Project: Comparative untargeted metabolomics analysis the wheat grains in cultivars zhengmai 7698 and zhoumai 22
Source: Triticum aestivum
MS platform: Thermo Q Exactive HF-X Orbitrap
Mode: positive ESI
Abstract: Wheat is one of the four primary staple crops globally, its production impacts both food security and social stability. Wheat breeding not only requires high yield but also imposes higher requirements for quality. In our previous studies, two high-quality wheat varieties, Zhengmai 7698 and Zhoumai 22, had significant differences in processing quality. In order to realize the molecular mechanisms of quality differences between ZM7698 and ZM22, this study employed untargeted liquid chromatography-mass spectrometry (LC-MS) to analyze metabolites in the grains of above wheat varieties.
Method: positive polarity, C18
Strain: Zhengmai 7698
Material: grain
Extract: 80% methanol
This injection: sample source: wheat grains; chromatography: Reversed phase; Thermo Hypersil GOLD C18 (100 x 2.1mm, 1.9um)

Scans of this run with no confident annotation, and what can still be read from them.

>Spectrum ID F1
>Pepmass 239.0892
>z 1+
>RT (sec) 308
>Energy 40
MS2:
mass=239.0895, height=100 [precursor]
mass=89.0602, height=46 [C4H9O2+]
mass=133.0862, height=22 [C6H13O3+]
mass=166.0865, height=8
mass=95.0131, height=8 [C5H3O2+]
mass=124.0393, height=7
mass=133.0647, height=6 [C9H9O+]
mass=134.0962, height=5
mass=105.0701, height=5 [C8H9+]
mass=221.0806, height=5
END
Ion formula probably C10H16NaO5+. This spectrum alone may not be enough to confirm it. The spectrum may be mixed.

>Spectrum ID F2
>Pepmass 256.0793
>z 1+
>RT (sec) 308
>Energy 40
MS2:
mass=256.0801, height=100 [precursor]
mass=214.1493, height=18
mass=157.0107, height=14 [C4H6NaO5+]
mass=214.1759, height=13
mass=88.0763, height=10 [C4H10NO+]
mass=57.0706, height=10 [C4H9+]
mass=102.0915, height=9 [C5H12NO+]
mass=84.9602, height=8
mass=140.0683, height=7 [C5H11NNaO2+]
mass=239.1490, height=7
END
Ion C9H15NNaO6+, likely [M+Na]+ of C9H15NO6; structure open. Another ion of the same compound would help confirm this.

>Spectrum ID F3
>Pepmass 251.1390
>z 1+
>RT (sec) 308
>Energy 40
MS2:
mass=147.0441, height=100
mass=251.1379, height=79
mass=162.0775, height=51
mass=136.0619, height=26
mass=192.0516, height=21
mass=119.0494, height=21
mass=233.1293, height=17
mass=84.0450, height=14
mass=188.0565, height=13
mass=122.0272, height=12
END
Small ions: 84.0450 C4H6NO+. The spectrum may be mixed.

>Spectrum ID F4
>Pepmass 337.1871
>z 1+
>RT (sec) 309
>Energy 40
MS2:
mass=337.1865, height=100 [precursor]
mass=207.0654, height=77 [C11H11O4+]
mass=175.0391, height=46 [C10H7O3+]
mass=147.0441, height=21 [C9H7O2+]
mass=119.0494, height=20 [C8H7O+]
mass=114.1030, height=11 [C5H12N3+]
mass=70.0658, height=8 [C4H8N+]
mass=131.1293, height=6 [C5H15N4+]
mass=91.0547, height=6 [C7H7+]
mass=72.0815, height=6 [C4H10N+]
END
[M+H]+ of C16H24N4O4; best candidate, uncertain: Sinapoylagmatine, COc1cc(C=CC(=O)NCCCCN=C(N)N)cc(OC)c1O. Likely class: Cinnamic acids and derivatives.
Candidates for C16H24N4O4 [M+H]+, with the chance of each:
- Sinapoylagmatine, COc1cc(C=CC(=O)NCCCCN=C(N)N)cc(OC)c1O, p=64%
- none of these, p=36%

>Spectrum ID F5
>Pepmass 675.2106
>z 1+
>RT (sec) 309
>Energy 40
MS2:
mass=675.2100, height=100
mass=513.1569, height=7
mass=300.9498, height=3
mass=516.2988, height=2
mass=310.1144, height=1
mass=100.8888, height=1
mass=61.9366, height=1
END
Ion formula probably C27H40NaO18+.

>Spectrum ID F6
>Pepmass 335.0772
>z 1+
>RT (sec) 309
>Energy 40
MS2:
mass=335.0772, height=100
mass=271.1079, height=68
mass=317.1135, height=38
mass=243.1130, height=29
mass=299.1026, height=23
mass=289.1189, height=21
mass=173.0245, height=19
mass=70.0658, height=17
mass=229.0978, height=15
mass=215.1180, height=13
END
Likely metal adduct ion. The spectrum may be mixed.

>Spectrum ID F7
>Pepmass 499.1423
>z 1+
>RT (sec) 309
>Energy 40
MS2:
mass=499.1427, height=100 [precursor]
mass=207.0655, height=23 [C11H11O4+]
mass=192.0395, height=15 [C8H9NaO4+•]
mass=175.0390, height=13 [C10H7O3+]
mass=147.0435, height=5
mass=437.1420, height=4 [C19H26NaO10+]
mass=185.0425, height=3 [C6H10NaO5+]
mass=467.1501, height=3
mass=365.1069, height=3 [C12H22NaO11+]
mass=439.1217, height=3 [C18H24NaO11+]
END
[M+Na]+ of C20H28O13; a weak lead is COc1cc(O)cc(OC)c1OC1OC(COC(=O)CC(C)(O)CC(=O)O)C(O)C(O)C1O or something close to it.
Candidates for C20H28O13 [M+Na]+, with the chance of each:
- COc1cc(O)cc(OC)c1OC1OC(COC(=O)CC(C)(O)CC(=O)O)C(O)C(O)C1O, p=13%
- none of these, p=87%

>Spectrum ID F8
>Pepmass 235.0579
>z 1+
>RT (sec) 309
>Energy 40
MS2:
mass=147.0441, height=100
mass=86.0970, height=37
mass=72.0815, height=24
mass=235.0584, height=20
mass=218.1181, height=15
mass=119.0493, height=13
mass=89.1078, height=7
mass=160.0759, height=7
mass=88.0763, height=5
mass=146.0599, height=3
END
Small ions: 86.0970 C5H12N+, 72.0815 C4H10N+. Commonly read as 86.0970 (leucine or isoleucine immonium), though other structures fit. The spectrum may be mixed.
